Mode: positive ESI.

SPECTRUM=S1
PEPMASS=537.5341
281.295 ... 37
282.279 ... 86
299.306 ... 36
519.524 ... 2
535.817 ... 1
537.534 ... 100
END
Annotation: Likely N-[2-(hexadecanoylamino)ethyl]hexadecanamide, CCCCCCCCCCCCCCCC(=O)NCCNC(=O)CCCCCCCCCCCCCCC or a close isomer (C34H68N2O2, [M+H]+). Likely class: Fatty Acyls. (p = 0.73). It comes off at 427 s.
Possible structures for C34H68N2O2 [M+H]+ (probability): N-[2-(hexadecanoylamino)ethyl]hexadecanamide, CCCCCCCCCCCCCCCC(=O)NCCNC(=O)CCCCCCCCCCCCCCC 73%; 2-hexyl-N-[2-(2-hexyldecanoylamino)ethyl]decanamide, CCCCCCCCC(CCCCCC)C(=O)NCCNC(=O)C(CCCCCC)CCCCCCCC 4%; none of these 23%
Fragment ions: 281.295 C18H37N2+; 282.279 C18H36NO+; 299.306 C18H39N2O+; 537.534 precursor

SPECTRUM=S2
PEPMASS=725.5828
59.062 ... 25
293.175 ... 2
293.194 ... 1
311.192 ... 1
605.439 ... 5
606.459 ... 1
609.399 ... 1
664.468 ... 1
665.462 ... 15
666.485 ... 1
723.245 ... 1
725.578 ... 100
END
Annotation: Tentative composition C45H77N2O5+. Another ion of the same compound would help confirm this. It comes off at 456 s.

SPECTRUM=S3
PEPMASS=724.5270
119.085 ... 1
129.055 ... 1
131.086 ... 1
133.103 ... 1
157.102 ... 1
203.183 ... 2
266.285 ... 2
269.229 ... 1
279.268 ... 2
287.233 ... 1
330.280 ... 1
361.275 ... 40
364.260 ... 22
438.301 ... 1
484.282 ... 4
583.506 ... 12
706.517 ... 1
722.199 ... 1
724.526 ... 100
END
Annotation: A weak lead: PE O-36:5, C41H74NO7P, [M+H]+. (p = 0.59). It comes off at 407 s.
Fragment ions: 266.285 C18H36N+; 279.268 C19H35O+; 361.275 C23H37O3+; 364.260 C18H39NO4P+; 484.282 C25H43NO6P+; 583.506 C39H67O3+; 724.526 precursor

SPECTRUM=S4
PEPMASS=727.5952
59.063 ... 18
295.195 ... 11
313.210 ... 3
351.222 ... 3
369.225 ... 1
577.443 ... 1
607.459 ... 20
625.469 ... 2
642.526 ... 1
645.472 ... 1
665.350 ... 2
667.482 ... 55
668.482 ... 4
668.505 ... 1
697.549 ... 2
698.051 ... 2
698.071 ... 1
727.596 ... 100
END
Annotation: Ion formula C45H79N2O5+; adduct and structure open. Another ion of the same compound would help confirm this. It comes off at 476 s.

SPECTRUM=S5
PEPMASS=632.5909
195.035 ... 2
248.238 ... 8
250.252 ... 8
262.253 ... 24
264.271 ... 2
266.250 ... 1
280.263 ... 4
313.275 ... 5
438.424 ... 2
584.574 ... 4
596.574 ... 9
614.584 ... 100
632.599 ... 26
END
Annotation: Ion C41H78NO3+, likely [M+H]+ of C41H77NO3; structure open. Likely class: Sphingolipids. (p = 0.98). It comes off at 475 s.
Fragment ions: 248.238 C17H30N+; 250.252 C17H32N+; 262.253 C18H32N+; 280.263 C18H34NO+; 313.275 C19H37O3+; 596.574 C41H74NO+; 614.584 C41H76NO2+; 632.599 precursor

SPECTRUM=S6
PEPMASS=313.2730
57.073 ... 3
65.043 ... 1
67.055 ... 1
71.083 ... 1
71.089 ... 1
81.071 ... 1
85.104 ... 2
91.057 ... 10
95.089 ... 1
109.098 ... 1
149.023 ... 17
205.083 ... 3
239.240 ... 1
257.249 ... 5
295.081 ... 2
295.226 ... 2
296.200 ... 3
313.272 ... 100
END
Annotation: Tentative composition C19H37O3+. May be an in-source fragment. It comes off at 442 s.

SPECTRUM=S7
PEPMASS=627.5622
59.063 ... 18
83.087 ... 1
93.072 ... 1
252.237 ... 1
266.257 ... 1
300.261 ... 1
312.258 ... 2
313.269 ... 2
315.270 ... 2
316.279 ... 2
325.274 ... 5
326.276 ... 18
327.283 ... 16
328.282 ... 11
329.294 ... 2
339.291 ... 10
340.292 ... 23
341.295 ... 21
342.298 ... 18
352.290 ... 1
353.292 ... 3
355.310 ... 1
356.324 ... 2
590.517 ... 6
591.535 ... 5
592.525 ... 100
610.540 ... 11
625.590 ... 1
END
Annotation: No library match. No formula scored well. Precursor loses NH3 to 610.540, H2O + NH3 to 592.525. It comes off at 473 s.

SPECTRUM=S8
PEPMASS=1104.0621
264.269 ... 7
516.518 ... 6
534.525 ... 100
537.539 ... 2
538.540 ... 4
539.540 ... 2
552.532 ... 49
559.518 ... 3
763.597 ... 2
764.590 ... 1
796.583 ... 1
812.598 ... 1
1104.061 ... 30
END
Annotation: Tentative composition C70H139N2O6+. Much of the strong signal is not assigned to this ion. It comes off at 436 s.

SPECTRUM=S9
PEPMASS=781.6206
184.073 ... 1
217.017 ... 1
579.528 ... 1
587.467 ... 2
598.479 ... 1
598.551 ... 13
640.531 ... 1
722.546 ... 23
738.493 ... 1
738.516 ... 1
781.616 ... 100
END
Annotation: Ion C43H87N2NaO6P+, likely [M+Na]+ of C43H87N2O6P; structure open. (p = 0.94). It comes off at 440 s.
Fragment ions: 722.546 C40H78NNaO6P+; 781.616 precursor

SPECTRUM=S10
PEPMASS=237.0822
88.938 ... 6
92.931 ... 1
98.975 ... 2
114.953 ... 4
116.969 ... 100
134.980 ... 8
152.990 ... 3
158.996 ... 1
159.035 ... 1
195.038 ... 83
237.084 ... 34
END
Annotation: Probably not a sample metabolite as such: calcium adduct ion, CaC8H21O3S+. (p = 0.93). It comes off at 439 s.

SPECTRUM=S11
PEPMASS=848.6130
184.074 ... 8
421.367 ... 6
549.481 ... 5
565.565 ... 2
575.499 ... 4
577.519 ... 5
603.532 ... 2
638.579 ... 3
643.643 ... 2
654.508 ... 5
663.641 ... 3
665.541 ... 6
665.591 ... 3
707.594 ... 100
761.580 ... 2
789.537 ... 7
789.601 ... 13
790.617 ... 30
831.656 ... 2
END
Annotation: Ion formula C49H87NO8P+; adduct and structure open. It comes off at 466 s.

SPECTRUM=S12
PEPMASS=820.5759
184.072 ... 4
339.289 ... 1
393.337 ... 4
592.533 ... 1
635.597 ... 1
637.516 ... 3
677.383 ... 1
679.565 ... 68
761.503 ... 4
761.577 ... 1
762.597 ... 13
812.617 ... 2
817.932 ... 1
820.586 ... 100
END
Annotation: Tentative composition C47H83NO8P+. It comes off at 431 s.

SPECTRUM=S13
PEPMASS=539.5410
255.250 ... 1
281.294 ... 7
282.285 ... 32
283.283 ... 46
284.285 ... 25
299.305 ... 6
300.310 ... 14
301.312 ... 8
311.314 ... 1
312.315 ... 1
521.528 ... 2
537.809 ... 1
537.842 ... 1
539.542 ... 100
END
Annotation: Tentative composition C34H69N2O2+. What was isolated is the M+2 isotope of that ion. It comes off at 432 s.

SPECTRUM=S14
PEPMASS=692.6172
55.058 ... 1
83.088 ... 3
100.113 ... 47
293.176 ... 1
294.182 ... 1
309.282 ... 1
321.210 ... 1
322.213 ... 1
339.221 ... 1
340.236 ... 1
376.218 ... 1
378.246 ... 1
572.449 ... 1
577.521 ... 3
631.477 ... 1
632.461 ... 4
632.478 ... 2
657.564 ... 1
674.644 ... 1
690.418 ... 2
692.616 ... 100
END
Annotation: Ion C43H82NO5+, likely [M+H]+ of C43H81NO5; structure open. (p = 0.81). It comes off at 459 s.
Fragment ions: 100.113 C6H14N+; 577.521 C37H69O4+; 692.616 precursor

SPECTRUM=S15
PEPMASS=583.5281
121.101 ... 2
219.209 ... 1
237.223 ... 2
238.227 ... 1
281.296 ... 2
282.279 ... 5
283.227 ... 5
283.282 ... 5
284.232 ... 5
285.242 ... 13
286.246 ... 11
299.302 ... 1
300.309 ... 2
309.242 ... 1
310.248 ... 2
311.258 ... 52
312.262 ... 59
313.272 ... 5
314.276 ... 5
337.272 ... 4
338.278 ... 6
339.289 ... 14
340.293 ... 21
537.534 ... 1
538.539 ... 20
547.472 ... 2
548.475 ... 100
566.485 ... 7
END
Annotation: Tentative composition C36H71O5+. This spectrum alone may not be enough to confirm it. It comes off at 430 s.

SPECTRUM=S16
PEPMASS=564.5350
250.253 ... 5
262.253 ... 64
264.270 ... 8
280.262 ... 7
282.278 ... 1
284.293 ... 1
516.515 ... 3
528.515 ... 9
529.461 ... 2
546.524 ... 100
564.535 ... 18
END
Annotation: A weak lead: Cer 36:2;O2, C36H69NO3, [M+H]+. (p = 0.58). It comes off at 424 s.
Fragment ions: 250.253 C17H32N+; 262.253 C18H32N+; 264.270 C18H34N+; 280.262 C18H34NO+; 528.515 C36H66NO+; 546.524 C36H68NO2+; 564.535 precursor

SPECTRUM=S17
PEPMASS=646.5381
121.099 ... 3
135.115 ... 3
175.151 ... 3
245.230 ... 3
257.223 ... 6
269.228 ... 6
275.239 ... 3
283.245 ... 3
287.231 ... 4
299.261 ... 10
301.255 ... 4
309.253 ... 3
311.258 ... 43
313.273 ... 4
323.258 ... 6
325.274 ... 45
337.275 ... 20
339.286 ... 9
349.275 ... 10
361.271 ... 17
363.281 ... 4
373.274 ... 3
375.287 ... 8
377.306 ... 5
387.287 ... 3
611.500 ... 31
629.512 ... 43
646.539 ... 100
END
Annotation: Tentative composition C40H72NO5+. Likely class: Glycerolipids. (p = 0.82). It comes off at 447 s.
Fragment ions: 269.228 C20H29+; 299.261 C21H33N+•; 311.258 C19H35O3+; 313.273 C19H37O3+; 323.258 C20H35O3+; 325.274 C20H37O3+; 337.275 C21H37O3+; 349.275 C22H37O3+; 373.274 C24H37O3+; 377.306 C24H41O3+; 611.500 C40H67O4+; 629.512 C40H69O5+; 646.539 precursor

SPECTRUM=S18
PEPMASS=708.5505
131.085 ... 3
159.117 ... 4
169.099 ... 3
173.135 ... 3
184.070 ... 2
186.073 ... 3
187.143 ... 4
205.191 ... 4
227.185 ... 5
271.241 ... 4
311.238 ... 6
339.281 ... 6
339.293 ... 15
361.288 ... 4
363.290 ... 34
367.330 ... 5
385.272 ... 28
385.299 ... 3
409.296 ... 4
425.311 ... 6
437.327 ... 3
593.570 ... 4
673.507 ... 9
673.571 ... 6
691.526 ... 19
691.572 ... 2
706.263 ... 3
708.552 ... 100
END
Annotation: Tentative composition C45H74NO5+. Likely class: Glycerolipids. (p = 0.74). It comes off at 453 s.
Fragment ions: 131.085 C10H11+; 159.117 C12H15+; 271.241 C20H31+; 311.238 C22H31O+; 339.293 C24H37N+•; 361.288 C27H37+; 363.290 C23H39O3+; 385.272 C25H37O3+; 409.296 C24H41O5+; 425.311 C24H43NO5+•; 437.327 C26H45O5+; 593.570 C42H73O+; 691.526 C45H71O5+; 708.552 precursor

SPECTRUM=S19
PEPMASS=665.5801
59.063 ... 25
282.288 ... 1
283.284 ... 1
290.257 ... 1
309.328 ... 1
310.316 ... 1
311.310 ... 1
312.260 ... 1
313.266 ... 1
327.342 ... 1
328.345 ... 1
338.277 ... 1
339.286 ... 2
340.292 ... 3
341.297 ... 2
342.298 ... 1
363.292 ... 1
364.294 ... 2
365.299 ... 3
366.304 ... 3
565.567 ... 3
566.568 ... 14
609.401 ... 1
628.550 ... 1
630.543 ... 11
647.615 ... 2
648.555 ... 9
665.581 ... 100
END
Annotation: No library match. No formula scored well. Precursor loses NH3 to 648.555, H2O + NH3 to 630.543. It comes off at 474 s.

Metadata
Organism or sample type: Homo sapiens
Material: cultured liver cells
Strain: Huh-7
Method: positive mode QTOF
Study: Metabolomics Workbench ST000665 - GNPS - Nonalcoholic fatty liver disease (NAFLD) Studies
